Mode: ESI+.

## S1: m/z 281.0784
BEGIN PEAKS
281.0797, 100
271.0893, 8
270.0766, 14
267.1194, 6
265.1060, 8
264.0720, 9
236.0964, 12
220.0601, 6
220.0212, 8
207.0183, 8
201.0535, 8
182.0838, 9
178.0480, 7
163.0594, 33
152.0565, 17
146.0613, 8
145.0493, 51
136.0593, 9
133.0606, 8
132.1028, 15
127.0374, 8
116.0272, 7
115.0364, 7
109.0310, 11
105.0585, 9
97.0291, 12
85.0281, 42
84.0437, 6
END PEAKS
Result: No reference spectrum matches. No formula scored well. By mass alone: 97.0291 C5H5O2+, 85.0281 C4H5O2+, 84.0437 C4H6NO+. Retention 28 s.

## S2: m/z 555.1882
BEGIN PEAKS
328.1682, 4
327.1590, 23
290.0906, 12
289.0889, 100 = C10H18NaO8+
285.1129, 3
271.0949, 4
259.0954, 2
239.0739, 2
229.0837, 4
203.0523, 15 = C6H12NaO6+
185.0425, 2
127.0372, 3
END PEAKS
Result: Ion formula probably C20H36NaO16+. Retention 30 s.

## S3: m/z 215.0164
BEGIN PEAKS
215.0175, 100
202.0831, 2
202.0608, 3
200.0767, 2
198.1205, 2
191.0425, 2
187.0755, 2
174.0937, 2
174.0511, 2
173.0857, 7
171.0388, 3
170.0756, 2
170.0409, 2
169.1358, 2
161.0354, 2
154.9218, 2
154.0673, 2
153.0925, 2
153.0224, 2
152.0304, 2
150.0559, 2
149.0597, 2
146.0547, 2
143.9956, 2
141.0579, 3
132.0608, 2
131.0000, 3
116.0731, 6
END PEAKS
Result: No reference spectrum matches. No formula scored well. Retention 23 s.

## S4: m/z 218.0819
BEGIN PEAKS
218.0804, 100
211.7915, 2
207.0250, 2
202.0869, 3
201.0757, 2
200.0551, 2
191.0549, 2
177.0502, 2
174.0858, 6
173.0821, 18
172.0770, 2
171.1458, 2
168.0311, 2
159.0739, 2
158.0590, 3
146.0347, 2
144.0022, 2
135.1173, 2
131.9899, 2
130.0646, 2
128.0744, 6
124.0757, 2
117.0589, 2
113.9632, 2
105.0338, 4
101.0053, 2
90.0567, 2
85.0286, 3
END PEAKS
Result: C12H12NO3+; most likely C12H11NO3 as [M+H]+. No structure assigned. Retention 31 s.

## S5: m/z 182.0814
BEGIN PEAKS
182.0807, 34 = C9H12NO3+ (precursor)
174.0035, 3
172.0049, 4
170.0222, 3
169.1322, 3
169.0685, 4
166.0555, 6
165.0553, 100 = C9H9O3+ (NH3 lost)
163.0453, 4
160.9766, 3
159.9699, 15
159.0010, 3
147.0414, 6
141.9431, 3
137.0574, 3
136.0756, 100 = C8H10NO+ tyrosine immonium
135.0594, 3
123.0440, 33 = C7H7O2+ (C2H5NO lost)
121.0105, 4
119.0739, 5
119.0471, 13
113.9641, 9
111.0445, 3
109.0278, 3
97.9675, 8
97.0240, 3
92.1040, 4
91.0536, 4 = C7H7+ benzyl/tropylium
END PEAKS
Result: [M+H]+ of C9H11NO3: Tyrosine, NC(Cc1ccc(O)cc1)C(=O)O. This scan alone may not settle the call. Retention 28 s.
Ranked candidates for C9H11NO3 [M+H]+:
  91% Tyrosine, NC(Cc1ccc(O)cc1)C(=O)O
  9% not listed

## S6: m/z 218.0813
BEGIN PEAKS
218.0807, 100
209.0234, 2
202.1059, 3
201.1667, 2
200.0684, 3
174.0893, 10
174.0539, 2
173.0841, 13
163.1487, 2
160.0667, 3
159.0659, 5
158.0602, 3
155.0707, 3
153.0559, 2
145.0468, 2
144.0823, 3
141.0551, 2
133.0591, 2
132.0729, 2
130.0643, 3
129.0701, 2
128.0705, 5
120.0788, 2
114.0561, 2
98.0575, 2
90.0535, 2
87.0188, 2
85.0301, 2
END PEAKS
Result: C12H12NO3+; most likely C12H11NO3 as [M+H]+. No structure assigned. Retention 30 s.

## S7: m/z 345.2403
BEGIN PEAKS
345.2366, 23 = C20H34NaO3+ (precursor)
330.0428, 10
327.1630, 19
327.1338, 10
322.1220, 11
268.1085, 12
259.1005, 20
244.1735, 17
243.1709, 90 = C15H24NaO+
242.1504, 10
239.0724, 12
229.0848, 17
203.1797, 23 = C15H23+
183.1007, 13 = C10H15O3+
166.0846, 13
165.0627, 11
147.1253, 11
145.0485, 11
136.0789, 12
125.0580, 60 = C5H10NaO2+
121.0297, 43
116.0703, 66
107.0869, 17
95.0850, 28 = C7H11+
91.0541, 20 = C7H7+
86.0077, 10
85.0270, 14 = C2H6NaO2+
81.0305, 100 = C3H6NaO+
END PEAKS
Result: Ion formula probably C20H34NaO3+. Retention 32 s.

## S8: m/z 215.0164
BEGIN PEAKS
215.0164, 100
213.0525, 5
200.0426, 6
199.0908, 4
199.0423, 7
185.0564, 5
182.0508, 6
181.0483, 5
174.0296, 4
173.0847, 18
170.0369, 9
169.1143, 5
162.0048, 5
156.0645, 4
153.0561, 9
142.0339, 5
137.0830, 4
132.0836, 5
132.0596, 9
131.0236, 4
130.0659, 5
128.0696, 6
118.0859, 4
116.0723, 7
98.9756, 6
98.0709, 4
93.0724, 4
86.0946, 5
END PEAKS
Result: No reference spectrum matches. No formula scored well. Retention 25 s.

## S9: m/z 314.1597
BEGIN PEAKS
314.1610, 100 = C15H24NO6+ (precursor)
299.1607, 2
297.0642, 3
257.0844, 2
255.0994, 3
245.0328, 2
229.0885, 2
185.0341, 2
175.0364, 2
154.0533, 2
152.1072, 18 = C9H14NO+
151.0359, 2
124.0407, 3
123.0437, 3
122.0692, 7
121.0647, 96 = C8H9O+
121.0309, 8
105.0332, 23 = C7H5O+
91.0531, 2
END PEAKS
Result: C15H24NO6+; most likely C15H23NO6 as [M+H]+. No structure assigned. This scan alone may not settle the call. Retention 28 s.
Ranked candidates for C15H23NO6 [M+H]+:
  15% CNCCc1ccc(OC2OC(CO)C(O)C(O)C2O)cc1 (in silico)
  85% not listed

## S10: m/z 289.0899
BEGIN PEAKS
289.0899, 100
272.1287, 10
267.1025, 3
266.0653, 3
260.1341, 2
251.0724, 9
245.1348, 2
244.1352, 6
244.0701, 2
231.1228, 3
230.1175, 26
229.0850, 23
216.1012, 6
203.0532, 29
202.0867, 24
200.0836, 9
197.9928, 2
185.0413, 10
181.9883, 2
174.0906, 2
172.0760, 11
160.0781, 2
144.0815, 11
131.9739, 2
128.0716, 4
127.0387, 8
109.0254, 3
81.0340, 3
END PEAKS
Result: [M+Na]+ of C10H18O8; a weak lead is CC(C)(OC1OC(CO)C(O)C(O)C1O)C(=O)O or something close to it. Retention 22 s.

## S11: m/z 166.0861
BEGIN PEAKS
166.0855, 45 = C9H12NO2+ (precursor)
163.0515, 2
155.0427, 2
154.0442, 3
149.0573, 3
147.0492, 3
131.0495, 7 = C9H7O+ (H2O + NH3 lost)
123.0454, 11
121.0843, 9
120.0810, 100 = C8H10N+ (CH2O2 lost)
103.0525, 3
84.9598, 3
END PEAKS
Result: C9H12NO2+; most likely C9H11NO2 as [M+H]+. No structure assigned. This scan alone may not settle the call. Retention 28 s.
Ranked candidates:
  9% Cinnamic acid, O=C(O)C=Cc1ccccc1 as [M+NH4]+
  6% Phenylalanine, NC(Cc1ccccc1)C(=O)O as [M+H]+
  85% not listed

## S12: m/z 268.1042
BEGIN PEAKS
268.1038, 27 = C10H14N5O4+ (precursor)
249.1230, 2
229.0866, 3
163.0593, 5
145.0501, 15
137.0637, 6
136.0614, 100 = C5H6N5+
127.0379, 3
120.0812, 4
119.0344, 2
105.0551, 3
91.0381, 2
85.0278, 16 = C4H5O2+
END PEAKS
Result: Tentatively Adenosine, Nc1ncnc2c1ncn2C1OC(CO)C(O)C1O (C10H13N5O4, [M+H]+). Retention 28 s.
Ranked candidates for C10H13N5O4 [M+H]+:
  52% Adenosine, Nc1ncnc2c1ncn2C1OC(CO)C(O)C1O
  48% not listed

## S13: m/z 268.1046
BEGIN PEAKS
268.1037, 20 = C10H14N5O4+ (precursor)
249.1249, 3
163.0605, 8 = C7H7N4O+
145.0497, 18 = C6H9O4+
137.0633, 5
136.0614, 100 = C5H6N5+ protonated adenine
127.0367, 4
120.0810, 3
119.0336, 3
97.0300, 3
85.0284, 11 = C4H5O2+
END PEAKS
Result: [M+H]+ of C10H13N5O4, probably Adenosine, Nc1ncnc2c1ncn2C1OC(CO)C(O)C1O. Retention 26 s.
Ranked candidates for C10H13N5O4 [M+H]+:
  77% Adenosine, Nc1ncnc2c1ncn2C1OC(CO)C(O)C1O
  23% not listed

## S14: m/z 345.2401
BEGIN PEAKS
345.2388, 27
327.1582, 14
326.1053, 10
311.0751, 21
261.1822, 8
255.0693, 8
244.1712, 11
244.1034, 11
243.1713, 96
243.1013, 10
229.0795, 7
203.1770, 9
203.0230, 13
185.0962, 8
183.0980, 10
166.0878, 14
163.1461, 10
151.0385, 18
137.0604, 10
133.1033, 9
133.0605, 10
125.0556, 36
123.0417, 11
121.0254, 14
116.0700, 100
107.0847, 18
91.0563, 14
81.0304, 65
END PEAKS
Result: Ion formula probably C20H34NaO3+. This scan alone may not settle the call. Retention 30 s.

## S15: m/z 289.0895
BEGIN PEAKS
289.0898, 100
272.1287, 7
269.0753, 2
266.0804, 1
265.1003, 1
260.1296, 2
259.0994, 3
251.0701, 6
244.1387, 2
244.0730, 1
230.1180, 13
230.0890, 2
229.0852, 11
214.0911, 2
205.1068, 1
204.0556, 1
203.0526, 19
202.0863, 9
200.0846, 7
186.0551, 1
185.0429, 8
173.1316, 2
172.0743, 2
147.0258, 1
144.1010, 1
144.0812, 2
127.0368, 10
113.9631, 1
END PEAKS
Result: [M+Na]+ of C10H18O8; a weak lead is CC(C)(OC1OC(CO)C(O)C(O)C1O)C(=O)O or something close to it. Retention 24 s.

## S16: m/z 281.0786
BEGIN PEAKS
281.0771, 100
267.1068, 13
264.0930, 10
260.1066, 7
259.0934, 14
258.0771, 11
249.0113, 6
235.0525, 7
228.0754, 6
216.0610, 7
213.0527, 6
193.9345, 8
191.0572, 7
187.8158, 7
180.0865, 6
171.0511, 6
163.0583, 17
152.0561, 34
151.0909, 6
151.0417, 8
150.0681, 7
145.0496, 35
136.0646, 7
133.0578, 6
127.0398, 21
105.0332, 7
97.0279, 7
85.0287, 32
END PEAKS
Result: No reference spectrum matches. No formula scored well. By mass alone: 127.0398 C6H7O3+, 85.0287 C4H5O2+. Retention 26 s.

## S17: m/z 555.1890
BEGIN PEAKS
328.1625, 2
327.1589, 13
297.1164, 3
290.0921, 14
289.0890, 100 = C10H18NaO8+
239.0683, 4
229.0866, 2
204.0564, 3
203.0523, 12 = C6H12NaO6+
185.0416, 6 = C6H10NaO5+
127.0368, 3
END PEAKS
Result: Ion formula probably C20H36NaO16+. Retention 32 s.

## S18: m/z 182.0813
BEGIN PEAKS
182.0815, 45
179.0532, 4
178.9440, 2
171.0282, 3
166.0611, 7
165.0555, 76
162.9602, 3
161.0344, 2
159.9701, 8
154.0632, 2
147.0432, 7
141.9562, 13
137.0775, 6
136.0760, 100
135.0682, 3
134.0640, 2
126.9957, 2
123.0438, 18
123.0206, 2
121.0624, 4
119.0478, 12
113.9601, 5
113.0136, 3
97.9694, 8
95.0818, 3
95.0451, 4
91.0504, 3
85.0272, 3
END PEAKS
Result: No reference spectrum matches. Ranked ion formulas (unconfirmed): C9H12NO3+ (44% of fragment height). If right, neutral C9H11NO3, [M+H]+. Under C9H12NO3+: peaks explained: 165.0555 C9H9O3+, 147.0432 C9H7O2+, 136.0760 C8H10NO+, 123.0438 C7H7O2+. Mass differences fit NH3 to 165.0555, CH2O2 to 136.0760. Retention 27 s.

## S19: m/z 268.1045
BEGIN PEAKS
268.1052, 26 = C10H14N5O4+ (precursor)
163.0607, 4 = C7H7N4O+
146.0500, 2
145.0501, 18
137.0639, 8
136.0617, 100 = C5H6N5+
127.0383, 6 = C6H7O3+
120.0810, 5 = C8H10N+
119.0346, 2
105.0541, 3
97.0284, 5 = C5H5O2+
85.0285, 20 = C4H5O2+
84.0423, 2
END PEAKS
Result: Tentatively Adenosine, Nc1ncnc2c1ncn2C1OC(CO)C(O)C1O (C10H13N5O4, [M+H]+). Retention 27 s.
Ranked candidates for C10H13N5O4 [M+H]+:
  51% Adenosine, Nc1ncnc2c1ncn2C1OC(CO)C(O)C1O
  49% not listed

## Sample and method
Organism or sample type: Citrus sinensis
Acquired on: maXis 4G
Preparation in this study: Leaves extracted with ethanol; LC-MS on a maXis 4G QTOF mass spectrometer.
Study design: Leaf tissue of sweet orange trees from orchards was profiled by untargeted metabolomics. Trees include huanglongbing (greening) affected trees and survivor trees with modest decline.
Extract: ethanol
Method: maXis 4G LC-MS
Material: leaf
Data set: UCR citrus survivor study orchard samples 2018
